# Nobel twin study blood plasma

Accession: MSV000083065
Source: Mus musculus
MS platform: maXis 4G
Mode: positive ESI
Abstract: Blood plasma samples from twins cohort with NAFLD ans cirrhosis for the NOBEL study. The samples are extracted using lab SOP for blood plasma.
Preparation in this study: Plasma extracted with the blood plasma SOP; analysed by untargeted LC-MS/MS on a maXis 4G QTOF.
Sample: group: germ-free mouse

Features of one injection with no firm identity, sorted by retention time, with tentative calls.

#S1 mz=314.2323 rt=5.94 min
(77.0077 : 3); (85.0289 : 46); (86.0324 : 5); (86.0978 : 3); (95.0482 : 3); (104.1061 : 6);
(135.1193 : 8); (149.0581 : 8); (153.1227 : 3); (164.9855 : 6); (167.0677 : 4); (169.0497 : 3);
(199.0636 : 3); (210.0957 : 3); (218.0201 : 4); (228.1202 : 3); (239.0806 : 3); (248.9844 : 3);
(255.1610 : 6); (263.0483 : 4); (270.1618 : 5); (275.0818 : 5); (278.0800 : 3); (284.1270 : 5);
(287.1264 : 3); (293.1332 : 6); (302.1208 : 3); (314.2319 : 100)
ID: Composition C17H32NO4+; not identified further.

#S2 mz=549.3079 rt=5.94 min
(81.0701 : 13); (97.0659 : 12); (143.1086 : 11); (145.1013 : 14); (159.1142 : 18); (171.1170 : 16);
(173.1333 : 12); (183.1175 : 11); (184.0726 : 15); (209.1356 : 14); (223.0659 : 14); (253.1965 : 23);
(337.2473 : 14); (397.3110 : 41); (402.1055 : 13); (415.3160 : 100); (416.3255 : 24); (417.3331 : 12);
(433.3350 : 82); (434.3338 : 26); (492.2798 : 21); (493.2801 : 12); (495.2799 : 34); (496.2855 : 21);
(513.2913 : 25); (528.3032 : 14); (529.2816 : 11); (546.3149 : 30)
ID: Ion C27H49O9S+, likely [M+H]+ of C27H48O9S; structure open.

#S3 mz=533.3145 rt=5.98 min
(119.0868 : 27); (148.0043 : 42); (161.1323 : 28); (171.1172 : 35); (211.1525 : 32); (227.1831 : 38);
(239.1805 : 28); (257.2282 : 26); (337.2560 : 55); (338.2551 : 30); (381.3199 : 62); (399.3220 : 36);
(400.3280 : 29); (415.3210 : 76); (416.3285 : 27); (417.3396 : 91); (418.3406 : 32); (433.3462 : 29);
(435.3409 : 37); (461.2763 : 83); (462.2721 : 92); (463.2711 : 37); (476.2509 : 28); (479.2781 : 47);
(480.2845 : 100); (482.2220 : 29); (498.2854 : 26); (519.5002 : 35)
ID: Composition C27H49O8S+; not identified further. This scan alone may not settle the call.

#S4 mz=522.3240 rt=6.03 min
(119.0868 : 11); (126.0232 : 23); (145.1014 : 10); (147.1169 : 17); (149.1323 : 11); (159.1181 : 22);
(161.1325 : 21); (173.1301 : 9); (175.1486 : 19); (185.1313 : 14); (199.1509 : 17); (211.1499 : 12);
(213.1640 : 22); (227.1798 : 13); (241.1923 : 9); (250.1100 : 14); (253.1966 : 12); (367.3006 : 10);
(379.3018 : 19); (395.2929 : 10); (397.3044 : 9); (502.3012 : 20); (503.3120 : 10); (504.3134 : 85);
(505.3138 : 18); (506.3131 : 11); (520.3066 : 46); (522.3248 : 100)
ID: Best ion formula, uncertain: C29H48NO5S+. This scan alone may not settle the call.

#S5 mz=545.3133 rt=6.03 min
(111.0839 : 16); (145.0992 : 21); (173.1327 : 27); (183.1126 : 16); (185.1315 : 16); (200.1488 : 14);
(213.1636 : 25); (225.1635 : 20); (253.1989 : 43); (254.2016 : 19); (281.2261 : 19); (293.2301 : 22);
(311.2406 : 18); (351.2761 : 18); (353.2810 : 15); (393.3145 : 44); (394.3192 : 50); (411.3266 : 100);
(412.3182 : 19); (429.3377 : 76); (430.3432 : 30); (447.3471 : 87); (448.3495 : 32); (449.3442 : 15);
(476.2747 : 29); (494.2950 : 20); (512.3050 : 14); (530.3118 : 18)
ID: Composition C28H49O8S+; not identified further.

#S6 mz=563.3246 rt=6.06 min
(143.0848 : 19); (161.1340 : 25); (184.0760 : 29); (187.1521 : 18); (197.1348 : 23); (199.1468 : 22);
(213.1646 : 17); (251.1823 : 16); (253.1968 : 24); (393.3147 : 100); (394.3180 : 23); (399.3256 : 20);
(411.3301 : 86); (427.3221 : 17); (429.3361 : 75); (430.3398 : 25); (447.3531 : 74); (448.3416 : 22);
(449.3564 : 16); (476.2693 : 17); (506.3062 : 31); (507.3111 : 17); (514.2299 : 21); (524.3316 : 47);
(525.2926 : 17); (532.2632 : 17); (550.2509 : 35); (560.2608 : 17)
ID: Best ion formula, uncertain: C28H51O9S+. This ion alone may not settle the call.

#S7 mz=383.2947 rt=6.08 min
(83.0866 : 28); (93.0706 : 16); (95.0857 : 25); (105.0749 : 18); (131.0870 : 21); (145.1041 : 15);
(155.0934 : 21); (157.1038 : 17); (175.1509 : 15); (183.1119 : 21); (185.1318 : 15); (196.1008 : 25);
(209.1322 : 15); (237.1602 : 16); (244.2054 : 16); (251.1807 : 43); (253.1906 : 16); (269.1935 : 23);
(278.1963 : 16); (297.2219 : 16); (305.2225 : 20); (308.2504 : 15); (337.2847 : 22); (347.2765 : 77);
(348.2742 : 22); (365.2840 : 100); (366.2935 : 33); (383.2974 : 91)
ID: Composition C26H39O2+; not identified further.

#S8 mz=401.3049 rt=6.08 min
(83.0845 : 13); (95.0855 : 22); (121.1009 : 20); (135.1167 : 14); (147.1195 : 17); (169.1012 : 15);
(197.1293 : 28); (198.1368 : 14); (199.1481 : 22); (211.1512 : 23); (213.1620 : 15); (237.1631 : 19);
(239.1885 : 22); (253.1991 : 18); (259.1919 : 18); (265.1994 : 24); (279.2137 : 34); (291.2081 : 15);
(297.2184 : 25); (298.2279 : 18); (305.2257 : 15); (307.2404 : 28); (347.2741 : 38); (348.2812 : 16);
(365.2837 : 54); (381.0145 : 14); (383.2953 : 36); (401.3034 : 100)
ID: Mass differences fit H2O to 383.2953, 3 H2O to 347.2741. Small ions: 169.1012 C13H13+, 135.1167 C10H15+, 121.1009 C9H13+, 95.0855 C7H11+.

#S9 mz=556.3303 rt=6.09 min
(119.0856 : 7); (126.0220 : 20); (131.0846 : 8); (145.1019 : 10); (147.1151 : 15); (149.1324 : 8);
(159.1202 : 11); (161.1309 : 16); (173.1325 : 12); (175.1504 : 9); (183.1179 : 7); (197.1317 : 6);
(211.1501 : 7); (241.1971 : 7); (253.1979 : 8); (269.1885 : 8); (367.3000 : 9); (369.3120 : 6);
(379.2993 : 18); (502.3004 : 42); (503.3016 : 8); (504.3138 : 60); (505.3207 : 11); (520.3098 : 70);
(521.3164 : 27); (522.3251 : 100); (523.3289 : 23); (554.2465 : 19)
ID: Composition C29H50NO7S+; not identified further. Likely class: Steroids and steroid derivatives. This scan alone may not settle the call.
Peak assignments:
521.3164: C29H47NO5S+•
520.3098: C29H46NO5S+ loss of 2 H2O
502.3004: C29H44NO4S+ loss of 3 H2O
379.2993: C27H39O+
367.3000: C26H39O+
241.1971: C18H25+
211.1501: C16H19+
183.1179: C14H15+
173.1325: C13H17+
159.1202: C9H19S+
149.1324: C11H17+
145.1019: C11H13+
126.0220: C2H8NO3S+
119.0856: C9H11+

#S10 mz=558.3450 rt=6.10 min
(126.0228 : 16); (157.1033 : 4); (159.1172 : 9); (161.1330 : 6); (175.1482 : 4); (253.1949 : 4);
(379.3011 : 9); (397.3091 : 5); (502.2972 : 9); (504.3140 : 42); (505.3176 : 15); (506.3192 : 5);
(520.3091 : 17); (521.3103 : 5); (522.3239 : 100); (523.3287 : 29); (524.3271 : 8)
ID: Ion C29H52NO7S+, likely [M+H]+ of C29H51NO7S; structure open.

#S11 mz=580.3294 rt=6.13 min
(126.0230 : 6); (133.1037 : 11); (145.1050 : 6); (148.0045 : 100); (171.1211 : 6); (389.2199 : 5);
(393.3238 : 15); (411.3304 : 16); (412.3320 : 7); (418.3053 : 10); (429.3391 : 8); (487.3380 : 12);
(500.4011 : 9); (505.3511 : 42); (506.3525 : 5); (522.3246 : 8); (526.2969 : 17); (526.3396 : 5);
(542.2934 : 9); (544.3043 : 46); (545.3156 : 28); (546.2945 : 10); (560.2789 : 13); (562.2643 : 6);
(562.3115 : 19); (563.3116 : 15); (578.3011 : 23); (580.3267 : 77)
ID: Ion C29H51NNaO7S+, likely [M+Na]+ of C29H51NO7S; structure open. Likely class: Steroids and steroid derivatives.
Peak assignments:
580.3267: C29H51NNaO7S+ (precursor)
505.3511: C28H50NaO6+ loss of CHNOS
429.3391: C28H45O3+
393.3238: C21H45O6+
171.1211: C10H19S+
145.1050: C8H17S+
126.0230: C2H8NO3S+
Structure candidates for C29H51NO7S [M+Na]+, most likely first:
0.05 CC(CCCC(C)C1CCC2C3C(O)CC4CC(O)CC(O)C4(C)C3CCC12C)C(=O)NCCS(=O)(=O)O
0.04 COC1CC2CCC(C(O)CC3CC(O)CCC32C)C2CCC(C(C)CCC(=O)NCCS(=O)(=O)O)C12C
0.04 CC(CCC(O)C(C)C(=O)NCCS(=O)(=O)O)C1CCC2C3CCC4CC(O)CCC4(C)C3CC(O)C12C (in silico)
0.87 not listed

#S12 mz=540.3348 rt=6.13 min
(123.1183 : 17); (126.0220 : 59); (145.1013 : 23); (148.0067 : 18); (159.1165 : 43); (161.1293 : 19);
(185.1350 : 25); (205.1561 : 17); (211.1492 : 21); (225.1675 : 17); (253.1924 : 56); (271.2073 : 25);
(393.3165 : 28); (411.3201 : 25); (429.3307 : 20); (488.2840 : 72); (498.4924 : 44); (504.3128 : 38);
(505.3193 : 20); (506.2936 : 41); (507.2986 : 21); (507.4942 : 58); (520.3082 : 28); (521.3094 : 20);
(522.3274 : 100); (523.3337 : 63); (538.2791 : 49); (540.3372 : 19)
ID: Best ion formula, uncertain: C29H50NO6S+.
Peak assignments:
540.3372: C29H50NO6S+ (precursor)
523.3337: C29H49NO5S+•
522.3274: C29H48NO5S+ loss of H2O
506.2936: C28H44NO5S+ loss of CH6O
488.2840: C28H42NO4S+ loss of CH8O2
393.3165: C28H41O+
271.2073: C19H27O+
225.1675: C14H25S+
211.1492: C16H19+
159.1165: C12H15+
148.0067: C4H6NO3S+
145.1013: C11H13+
126.0220: C2H8NO3S+
123.1183: C9H15+

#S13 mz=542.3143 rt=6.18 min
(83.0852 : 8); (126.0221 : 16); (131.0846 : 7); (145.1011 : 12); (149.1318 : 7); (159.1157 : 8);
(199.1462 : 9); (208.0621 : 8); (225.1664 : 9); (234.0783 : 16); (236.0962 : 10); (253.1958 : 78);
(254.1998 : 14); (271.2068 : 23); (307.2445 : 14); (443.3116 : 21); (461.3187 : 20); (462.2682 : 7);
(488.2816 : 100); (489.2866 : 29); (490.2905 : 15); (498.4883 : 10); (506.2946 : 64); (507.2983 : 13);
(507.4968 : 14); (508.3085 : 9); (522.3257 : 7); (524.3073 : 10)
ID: Ion C28H48NO7S+, likely [M+H]+ of C28H47NO7S; structure open. Likely class: Steroids and steroid derivatives.
Peak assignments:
524.3073: C28H46NO6S+ loss of H2O
506.2946: C28H44NO5S+ loss of 2 H2O
488.2816: C25H44O7S+•
462.2682: C26H40NO4S+ loss of C2H8O3
271.2068: C19H27O+
253.1958: C19H25+
236.0962: C9H18NO4S+
234.0783: C12H12NO4+
208.0621: C10H10NO4+
145.1011: C11H13+
126.0221: C2H8NO3S+
83.0852: C6H11+
Structure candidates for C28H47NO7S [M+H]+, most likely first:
0.15 CC(C=CC(C)C1CCC2C3C(O)CC4CC(O)CCC4(C)C3CC(O)C12C)C(=O)NCCS(=O)(=O)O (in silico)
0.85 not listed

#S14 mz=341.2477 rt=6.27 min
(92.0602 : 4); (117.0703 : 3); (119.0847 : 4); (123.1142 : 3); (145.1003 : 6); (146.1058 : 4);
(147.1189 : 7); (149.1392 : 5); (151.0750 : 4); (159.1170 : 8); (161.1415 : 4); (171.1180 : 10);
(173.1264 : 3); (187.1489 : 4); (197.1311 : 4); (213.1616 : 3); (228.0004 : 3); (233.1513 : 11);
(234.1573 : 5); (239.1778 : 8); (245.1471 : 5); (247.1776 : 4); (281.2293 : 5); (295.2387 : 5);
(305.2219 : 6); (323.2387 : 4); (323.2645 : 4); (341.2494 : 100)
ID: Composition C23H33O2+; not identified further.

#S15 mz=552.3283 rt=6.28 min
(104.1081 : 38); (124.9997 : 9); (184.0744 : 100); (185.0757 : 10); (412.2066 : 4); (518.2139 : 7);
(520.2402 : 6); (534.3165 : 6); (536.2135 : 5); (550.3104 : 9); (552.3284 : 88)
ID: Ion C26H51NO9P+, likely [M+H]+ of C26H50NO9P; structure open. Likely class: Glycerophospholipids. This scan alone may not settle the call.
Peak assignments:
552.3284: C26H51NO9P+ (precursor)
184.0744: C5H15NO4P+
124.9997: C2H6O4P+
104.1081: C5H14NO+

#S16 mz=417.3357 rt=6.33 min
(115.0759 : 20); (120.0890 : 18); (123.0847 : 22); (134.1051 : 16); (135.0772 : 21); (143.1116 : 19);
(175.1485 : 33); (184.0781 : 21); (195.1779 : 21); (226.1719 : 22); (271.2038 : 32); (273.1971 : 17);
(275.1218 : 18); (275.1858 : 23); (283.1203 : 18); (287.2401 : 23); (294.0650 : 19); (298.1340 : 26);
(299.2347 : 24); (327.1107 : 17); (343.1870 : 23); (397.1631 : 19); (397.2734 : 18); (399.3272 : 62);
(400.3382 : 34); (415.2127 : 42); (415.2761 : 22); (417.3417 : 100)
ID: Mass differences fit H2O to 399.3272. Small ions: 115.0759 C6H11O2+.

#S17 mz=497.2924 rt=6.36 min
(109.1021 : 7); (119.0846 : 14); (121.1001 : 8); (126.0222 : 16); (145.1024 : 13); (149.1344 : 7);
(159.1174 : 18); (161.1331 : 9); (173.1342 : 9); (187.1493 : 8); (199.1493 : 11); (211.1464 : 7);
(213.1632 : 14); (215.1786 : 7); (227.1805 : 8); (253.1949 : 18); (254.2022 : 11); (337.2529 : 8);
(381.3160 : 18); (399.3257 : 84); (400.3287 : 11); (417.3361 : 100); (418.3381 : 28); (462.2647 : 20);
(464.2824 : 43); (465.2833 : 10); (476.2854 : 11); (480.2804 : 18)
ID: [M+H-2H2O]+ of C27H48O8S; a weak lead is 5b-Cyprinol sulfate, CC(CCCC(CO)COS(=O)(=O)O)C1CCC2C3C(O)CC4CC(O)CCC4(C)C3CC(O)C12C or something close to it. Likely class: Steroids and steroid derivatives.
Peak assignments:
417.3361: C27H45O3+ loss of SO3
399.3257: C27H43O2+ loss of H2O4S
337.2529: C24H33O+
253.1949: C19H25+
227.1805: C17H23+
199.1493: C15H19+
187.1493: C14H19+
173.1342: C13H17+
161.1331: C12H17+
159.1174: C12H15+
145.1024: C11H13+
109.1021: C8H13+

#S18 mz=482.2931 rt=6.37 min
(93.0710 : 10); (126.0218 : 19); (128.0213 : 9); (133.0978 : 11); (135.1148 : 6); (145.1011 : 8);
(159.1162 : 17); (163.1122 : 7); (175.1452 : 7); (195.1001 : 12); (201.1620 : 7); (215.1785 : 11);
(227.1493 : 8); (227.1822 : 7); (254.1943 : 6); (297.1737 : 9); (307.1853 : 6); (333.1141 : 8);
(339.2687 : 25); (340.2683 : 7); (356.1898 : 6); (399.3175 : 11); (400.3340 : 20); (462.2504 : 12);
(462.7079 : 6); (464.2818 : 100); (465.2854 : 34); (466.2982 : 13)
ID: Small ions: 145.1011 C11H13+, 133.0978 C5H13N2O2+, 93.0710 C7H9+.

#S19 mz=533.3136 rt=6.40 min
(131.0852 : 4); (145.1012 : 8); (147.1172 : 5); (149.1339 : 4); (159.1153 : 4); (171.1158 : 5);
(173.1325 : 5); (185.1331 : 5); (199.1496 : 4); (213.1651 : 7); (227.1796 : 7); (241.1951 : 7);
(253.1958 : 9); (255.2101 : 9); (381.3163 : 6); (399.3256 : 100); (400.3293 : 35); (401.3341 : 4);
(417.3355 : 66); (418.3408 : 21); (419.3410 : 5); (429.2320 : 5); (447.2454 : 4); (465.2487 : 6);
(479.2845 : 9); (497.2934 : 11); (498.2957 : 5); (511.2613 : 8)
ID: Composition C27H49O8S+; not identified further. Much of the strong signal is not assigned to this ion.
